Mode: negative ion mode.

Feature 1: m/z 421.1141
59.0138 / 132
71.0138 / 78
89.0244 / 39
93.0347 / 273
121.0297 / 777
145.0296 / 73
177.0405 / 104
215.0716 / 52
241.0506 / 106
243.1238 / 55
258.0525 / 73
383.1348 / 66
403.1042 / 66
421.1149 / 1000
C20H21O10-; most likely C20H22O10 as [M-H]-. No structure assigned. Estimated probability 0.77. Energy setting: 27.5.
Annotated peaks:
  59.0138 = C2H3O2-
  71.0138 = C3H3O2-
  89.0244 = C3H5O3-
  93.0347 = C6H5O-
  121.0297 = C7H5O2-
  145.0296 = C9H5O2-
  177.0405 = C6H9O6-
  215.0716 = C13H11O3-
  241.0506 = C14H9O4-
  403.1042 = C20H19O9- (H2O lost)
  421.1149 = precursor

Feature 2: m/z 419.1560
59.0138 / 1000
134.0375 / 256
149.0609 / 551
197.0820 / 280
C18H27O11-; most likely C16H24O9 as [M+CH3COO]-. No structure assigned. Estimated probability 0.86. Energy setting: 27.5.
Annotated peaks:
  59.0138 = C2H3O2-
  134.0375 = C8H6O2-•
  149.0609 = C9H9O2-
  197.0820 = C10H13O4-
Chance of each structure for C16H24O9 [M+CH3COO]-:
  COc1cc(C(O)CCO)ccc1OC1OC(CO)C(O)C(O)C1O (in silico) (15%)
  none of these (85%)

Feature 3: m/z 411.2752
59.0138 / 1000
Best ion formula, uncertain: C23H39O6-. Estimated probability 0.56. Energy setting: 27.5.
Annotated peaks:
  59.0138 = C2H3O2-

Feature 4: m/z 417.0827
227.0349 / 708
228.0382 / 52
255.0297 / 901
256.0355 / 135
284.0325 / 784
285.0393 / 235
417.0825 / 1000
[M-H]- of C20H18O10; probably Juglanin, O=c1c(OC2OC(CO)C(O)C2O)c(-c2ccc(O)cc2)oc2cc(O)cc(O)c12 or a near isomer. Likely class: Flavonoids. Estimated probability 0.85. Energy setting: 27.5.
Annotated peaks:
  227.0349 = C13H7O4-
  284.0325 = C15H8O6-•
  417.0825 = precursor
Chance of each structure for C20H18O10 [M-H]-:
  Juglanin, O=c1c(OC2OC(CO)C(O)C2O)c(-c2ccc(O)cc2)oc2cc(O)cc(O)c12 (20%)
  Kaempferol-3-O-arabinoside, O=c1c(OC2OCC(O)C(O)C2O)c(-c2ccc(O)cc2)oc2cc(O)cc(O)c12 (14%)
  none of these (66%)

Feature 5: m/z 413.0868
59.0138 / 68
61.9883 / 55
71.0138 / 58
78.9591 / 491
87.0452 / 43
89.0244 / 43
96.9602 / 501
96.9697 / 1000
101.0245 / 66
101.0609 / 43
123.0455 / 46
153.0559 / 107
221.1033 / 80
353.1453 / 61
C14H22O12P-; most likely C14H23O12P as [M-H]-. No structure assigned. Estimated probability 0.76. Energy setting: 27.5.
Annotated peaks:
  59.0138 = C2H3O2-
  71.0138 = C3H3O2-
  78.9591 = O3P-
  87.0452 = C4H7O2-
  89.0244 = C3H5O3-
  96.9697 = H2O4P-
  101.0245 = C4H5O3-
  101.0609 = C5H9O2-
  123.0455 = C7H7O2-
  153.0559 = C8H9O3-
  221.1033 = C9H17O6-

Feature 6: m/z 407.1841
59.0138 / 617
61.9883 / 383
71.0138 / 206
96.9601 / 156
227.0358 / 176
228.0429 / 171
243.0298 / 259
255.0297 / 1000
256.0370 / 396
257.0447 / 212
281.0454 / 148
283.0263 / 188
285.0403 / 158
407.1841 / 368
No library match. Formula: undetermined. Small ions: 71.0138 C3H3O2-, 59.0138 C2H3O2-. Energy setting: 27.5.

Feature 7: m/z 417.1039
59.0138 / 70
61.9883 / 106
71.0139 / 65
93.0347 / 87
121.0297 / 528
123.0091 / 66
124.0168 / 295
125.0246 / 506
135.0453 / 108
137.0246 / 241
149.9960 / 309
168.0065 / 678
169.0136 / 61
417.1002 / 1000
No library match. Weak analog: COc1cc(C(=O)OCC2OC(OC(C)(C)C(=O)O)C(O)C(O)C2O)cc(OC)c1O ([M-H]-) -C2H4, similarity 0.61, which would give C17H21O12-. Candidate ion formulas, none certain: C17H21O12- 0.86. Under C17H21O12-: fragments: 169.0136 C7H5O5-, 137.0246 C7H5O3-, 135.0453 C8H7O2-, 125.0246 C6H5O3-, 121.0297 C7H5O2-, 93.0347 C6H5O-, 71.0139 C3H3O2-, 59.0138 C2H3O2-. Energy setting: 27.5.

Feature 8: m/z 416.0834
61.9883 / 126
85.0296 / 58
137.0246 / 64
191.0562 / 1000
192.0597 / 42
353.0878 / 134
Best ion formula, uncertain: C16H18NO12-. Estimated probability 0.78. Energy setting: 27.5.
Annotated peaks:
  85.0296 = C4H5O2-
  137.0246 = C7H5O3-
  191.0562 = C7H11O6-

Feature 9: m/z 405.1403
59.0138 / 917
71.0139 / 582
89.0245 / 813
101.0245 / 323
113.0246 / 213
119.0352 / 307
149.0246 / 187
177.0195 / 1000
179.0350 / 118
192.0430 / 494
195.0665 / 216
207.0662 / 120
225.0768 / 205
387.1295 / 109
Tentatively COc1cc(C(O)C(O)COC2OC(CO)C(O)C(O)C2O)cc(OC)c1O or a related isomer (C17H26O11, [M-H]-). Estimated probability 0.51. Energy setting: 27.5.
Annotated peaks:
  59.0138 = C2H3O2-
  71.0139 = C3H3O2-
  89.0245 = C3H5O3-
  101.0245 = C4H5O3-
  113.0246 = C5H5O3-
  119.0352 = C4H7O4-
  149.0246 = C8H5O3-
  177.0195 = C9H5O4-
  179.0350 = C9H7O4-
  192.0430 = C10H8O4-•
  195.0665 = C10H11O4-
  207.0662 = C11H11O4-
  225.0768 = C11H13O5-
  387.1295 = C17H23O10- (H2O lost)
Chance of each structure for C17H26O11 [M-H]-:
  COc1cc(C(O)C(O)COC2OC(CO)C(O)C(O)C2O)cc(OC)c1O (16%)
  none of these (84%)

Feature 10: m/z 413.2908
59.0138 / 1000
C23H41O6-; most likely C23H42O6 as [M-H]-. No structure assigned. Estimated probability 0.89. Energy setting: 27.5.
Annotated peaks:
  59.0138 = C2H3O2-

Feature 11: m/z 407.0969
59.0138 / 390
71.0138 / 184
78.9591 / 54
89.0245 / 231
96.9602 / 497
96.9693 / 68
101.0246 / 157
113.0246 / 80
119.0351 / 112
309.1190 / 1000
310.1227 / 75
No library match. Formula: undetermined. Small ions: 119.0351 C4H7O4-, 113.0246 C5H5O3-, 101.0246 C4H5O3-, 89.0245 C3H5O3-, 71.0138 C3H3O2-, 59.0138 C2H3O2-. Possible markers: 89.0245 (lactate). Energy setting: 27.5.

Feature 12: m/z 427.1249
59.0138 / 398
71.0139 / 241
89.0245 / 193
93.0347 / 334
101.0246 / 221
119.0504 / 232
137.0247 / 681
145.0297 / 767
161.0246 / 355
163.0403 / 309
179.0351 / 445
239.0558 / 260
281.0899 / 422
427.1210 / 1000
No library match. Candidate ion formulas, none certain: C19H23O11- 0.64; C20H19N4O7- 0.25; C20H27O6S2- 0.10. Under C19H23O11-: main product ions: 239.0558 C11H11O6-, 179.0351 C9H7O4-, 163.0403 C9H7O3-, 161.0246 C9H5O3-, 145.0297 C9H5O2-, 137.0247 C7H5O3-, 119.0504 C8H7O-, 101.0246 C4H5O3-, 93.0347 C6H5O-, 89.0245 C3H5O3-, 71.0139 C3H3O2-, 59.0138 C2H3O2-. Energy setting: 27.5.

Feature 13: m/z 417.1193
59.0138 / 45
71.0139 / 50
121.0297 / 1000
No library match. Candidate ion formulas, none certain: C22H17N4O5- 0.38. Energy setting: 27.5.

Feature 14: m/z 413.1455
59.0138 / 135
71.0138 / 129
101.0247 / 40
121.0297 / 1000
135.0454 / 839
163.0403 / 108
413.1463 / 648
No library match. Candidate ion formulas, none certain: C20H21N4O6- 0.21. Small ions: 71.0138 C3H3O2-, 59.0138 C2H3O2-. Energy setting: 27.5.

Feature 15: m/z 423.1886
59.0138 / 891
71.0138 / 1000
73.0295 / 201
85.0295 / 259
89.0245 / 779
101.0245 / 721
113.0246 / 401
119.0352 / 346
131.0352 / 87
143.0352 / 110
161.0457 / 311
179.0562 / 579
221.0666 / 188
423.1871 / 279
C18H31O11-; most likely C18H32O11 as [M-H]-. No structure assigned. Estimated probability 0.83. Energy setting: 27.5.
Annotated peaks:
  59.0138 = C2H3O2-
  71.0138 = C3H3O2-
  73.0295 = C3H5O2-
  85.0295 = C4H5O2-
  89.0245 = C3H5O3-
  101.0245 = C4H5O3-
  113.0246 = C5H5O3-
  119.0352 = C4H7O4-
  131.0352 = C5H7O4-
  143.0352 = C6H7O4-
  161.0457 = C6H9O5-
  179.0562 = C6H11O6-
  221.0666 = C8H13O7-
  423.1871 = precursor

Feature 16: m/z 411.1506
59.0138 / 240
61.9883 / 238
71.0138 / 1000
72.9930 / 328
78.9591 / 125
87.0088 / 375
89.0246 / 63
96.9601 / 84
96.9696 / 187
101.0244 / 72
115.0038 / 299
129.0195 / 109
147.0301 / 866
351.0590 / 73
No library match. Formula: undetermined. Small ions: 147.0301 C5H7O5-, 129.0195 C5H5O4-, 115.0038 C4H3O4-, 101.0244 C4H5O3-, 89.0246 C3H5O3-, 87.0088 C3H3O3-, 72.9930 C2HO3-, 71.0138 C3H3O2-, 59.0138 C2H3O2-. Energy setting: 27.5.

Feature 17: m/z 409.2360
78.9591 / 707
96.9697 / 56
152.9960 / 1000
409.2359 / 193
Likely the lipid LPA 16:0 (C19H39O7P, [M-H]-). Estimated probability 0.84. Energy setting: 27.5.
Annotated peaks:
  78.9591 = O3P-
  96.9697 = H2O4P-
  152.9960 = C3H6O5P-
  409.2359 = precursor

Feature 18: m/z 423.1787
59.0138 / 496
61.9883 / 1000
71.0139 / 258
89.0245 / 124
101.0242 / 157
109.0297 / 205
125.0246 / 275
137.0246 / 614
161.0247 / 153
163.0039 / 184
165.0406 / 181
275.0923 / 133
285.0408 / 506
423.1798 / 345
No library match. Candidate ion formulas, none certain: C17H31N2O8S- 0.10. Small ions: 125.0246 C6H5O3-, 109.0297 C6H5O2-, 101.0242 C4H5O3-, 89.0245 C3H5O3-, 71.0139 C3H3O2-, 59.0138 C2H3O2-. Energy setting: 27.5.

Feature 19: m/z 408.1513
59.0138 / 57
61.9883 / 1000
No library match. Candidate ion formulas, none certain: C16H26NO11- 0.69. Small ions: 59.0138 C2H3O2-. Energy setting: 27.5.

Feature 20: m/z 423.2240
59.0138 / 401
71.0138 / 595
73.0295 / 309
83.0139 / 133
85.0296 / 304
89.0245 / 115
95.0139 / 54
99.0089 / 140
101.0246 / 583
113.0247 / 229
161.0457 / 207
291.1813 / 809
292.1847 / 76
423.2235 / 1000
Tentatively CCCCCCCCOC1OC(COC2OCC(O)C(O)C2O)C(O)C(O)C1O or a related isomer (C19H36O10, [M-H]-). Likely class: Fatty Acyls. Estimated probability 0.70. Energy setting: 27.5.
Annotated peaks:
  59.0138 = C2H3O2-
  71.0138 = C3H3O2-
  73.0295 = C3H5O2-
  83.0139 = C4H3O2-
  85.0296 = C4H5O2-
  89.0245 = C3H5O3-
  95.0139 = C5H3O2-
  99.0089 = C4H3O3-
  101.0246 = C4H5O3-
  113.0247 = C5H5O3-
  161.0457 = C6H9O5-
  291.1813 = C14H27O6-
  423.2235 = precursor

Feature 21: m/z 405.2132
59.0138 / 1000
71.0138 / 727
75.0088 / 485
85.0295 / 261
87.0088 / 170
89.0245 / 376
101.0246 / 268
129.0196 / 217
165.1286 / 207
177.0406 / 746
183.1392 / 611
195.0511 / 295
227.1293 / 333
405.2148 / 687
Best ion formula, uncertain: C19H33O9-. Estimated probability 0.76. Energy setting: 27.5.
Annotated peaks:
  59.0138 = C2H3O2-
  71.0138 = C3H3O2-
  75.0088 = C2H3O3-
  85.0295 = C4H5O2-
  87.0088 = C3H3O3-
  89.0245 = C3H5O3-
  101.0246 = C4H5O3-
  129.0196 = C5H5O4-
  165.1286 = C11H17O-
  177.0406 = C6H9O6-
  183.1392 = C11H19O2-
  195.0511 = C6H11O7-
  227.1293 = C12H19O4-
  405.2148 = precursor
Chance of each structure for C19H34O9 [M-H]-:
  CC1CC(O)CC(C)(C)C1(O)C=CC(O)COC1OC(CO)C(O)C(O)C1O (5%)
  Kiwiionoside, CC(O)C=CC1(O)C(C)(C)CC(OC2OC(CO)C(O)C(O)C2O)CC1(C)O (5%)
  none of these (90%)

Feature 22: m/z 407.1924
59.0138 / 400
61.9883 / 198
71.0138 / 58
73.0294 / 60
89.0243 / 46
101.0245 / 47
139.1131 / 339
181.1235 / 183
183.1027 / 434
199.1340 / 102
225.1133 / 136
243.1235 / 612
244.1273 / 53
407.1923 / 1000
Best ion formula, uncertain: C18H31O10-. Estimated probability 0.83. Energy setting: 27.5.
Annotated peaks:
  59.0138 = C2H3O2-
  71.0138 = C3H3O2-
  73.0294 = C3H5O2-
  89.0243 = C3H5O3-
  101.0245 = C4H5O3-
  139.1131 = C9H15O-
  181.1235 = C11H17O2-
  183.1027 = C10H15O3-
  199.1340 = C11H19O3-
  225.1133 = C12H17O4-
  243.1235 = C12H19O5-
  407.1923 = precursor

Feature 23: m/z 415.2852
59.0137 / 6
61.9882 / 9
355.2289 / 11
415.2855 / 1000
Best ion formula, uncertain: C26H39O4-. Estimated probability 0.58. Energy setting: 27.5.
Annotated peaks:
  59.0137 = C2H3O2-
  355.2289 = C23H31O3- (C3H8O lost)
  415.2855 = precursor

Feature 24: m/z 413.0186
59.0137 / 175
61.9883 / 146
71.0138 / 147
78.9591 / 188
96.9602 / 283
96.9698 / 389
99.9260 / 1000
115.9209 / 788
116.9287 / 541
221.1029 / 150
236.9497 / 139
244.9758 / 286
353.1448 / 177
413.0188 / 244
Reads as inorganic or metal-containing ion. Estimated probability 0.65. Energy setting: 27.5.

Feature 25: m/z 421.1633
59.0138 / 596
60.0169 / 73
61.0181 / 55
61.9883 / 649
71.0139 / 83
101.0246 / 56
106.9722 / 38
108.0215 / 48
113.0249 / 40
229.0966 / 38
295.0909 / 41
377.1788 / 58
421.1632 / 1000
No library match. Formula: undetermined. Small ions: 113.0249 C5H5O3-, 101.0246 C4H5O3-, 71.0139 C3H3O2-, 59.0138 C2H3O2-. Energy setting: 27.5.

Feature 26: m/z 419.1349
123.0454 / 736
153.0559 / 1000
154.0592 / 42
C21H23O9-; most likely C21H24O9 as [M-H]-. No structure assigned. Estimated probability 0.88. Energy setting: 27.5.
Annotated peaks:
  123.0454 = C7H7O2-
  153.0559 = C8H9O3-

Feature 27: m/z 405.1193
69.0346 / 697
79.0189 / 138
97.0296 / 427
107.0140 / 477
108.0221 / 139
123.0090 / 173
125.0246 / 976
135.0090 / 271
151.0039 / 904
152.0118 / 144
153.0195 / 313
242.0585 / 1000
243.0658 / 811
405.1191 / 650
Tentatively trichocarpin, O=C(OCc1ccccc1)c1cc(O)ccc1OC1OC(CO)C(O)C(O)C1O or a related isomer (C20H22O9, [M-H]-). Likely class: Organooxygen compounds. Estimated probability 0.52. Energy setting: 27.5.
Annotated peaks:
  69.0346 = C4H5O-
  79.0189 = C5H3O-
  97.0296 = C5H5O2-
  108.0221 = C6H4O2-•
  125.0246 = C6H5O3-
  152.0118 = C7H4O4-•
  153.0195 = C7H5O4-
  242.0585 = C14H10O4-•
  243.0658 = C14H11O4-
  405.1191 = precursor
Chance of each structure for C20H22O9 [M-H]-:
  trichocarpin, O=C(OCc1ccccc1)c1cc(O)ccc1OC1OC(CO)C(O)C(O)C1O (52%)
  none of these (48%)

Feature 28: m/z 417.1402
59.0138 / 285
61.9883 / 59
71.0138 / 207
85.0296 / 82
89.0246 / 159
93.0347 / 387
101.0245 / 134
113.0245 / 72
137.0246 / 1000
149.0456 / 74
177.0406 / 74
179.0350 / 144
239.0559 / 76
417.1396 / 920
Tentatively CC(O)(COC1OC(COC(=O)c2ccc(O)cc2)C(O)C(O)C1O)C(O)CO or a related isomer (C18H26O11, [M-H]-). Likely class: Fatty Acyls. Estimated probability 0.52. Energy setting: 27.5.
Annotated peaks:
  59.0138 = C2H3O2-
  71.0138 = C3H3O2-
  85.0296 = C4H5O2-
  89.0246 = C3H5O3-
  93.0347 = C6H5O-
  101.0245 = C4H5O3-
  113.0245 = C5H5O3-
  137.0246 = C7H5O3-
  149.0456 = C5H9O5-
  177.0406 = C6H9O6-
  179.0350 = C9H7O4-
  239.0559 = C11H11O6-
  417.1396 = precursor
Chance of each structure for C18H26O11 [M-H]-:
  CC(O)(COC1OC(COC(=O)c2ccc(O)cc2)C(O)C(O)C1O)C(O)CO (41%)
  none of these (59%)

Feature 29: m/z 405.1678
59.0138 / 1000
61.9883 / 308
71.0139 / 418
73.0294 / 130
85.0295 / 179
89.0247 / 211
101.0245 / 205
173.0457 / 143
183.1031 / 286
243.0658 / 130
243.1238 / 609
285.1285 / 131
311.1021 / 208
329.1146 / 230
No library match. Formula: undetermined. Small ions: 173.0457 C7H9O5-, 101.0245 C4H5O3-, 89.0247 C3H5O3-, 85.0295 C4H5O2-, 73.0294 C3H5O2-, 71.0139 C3H3O2-, 59.0138 C2H3O2-. Possible markers: 89.0247 (lactate). Energy setting: 27.5.
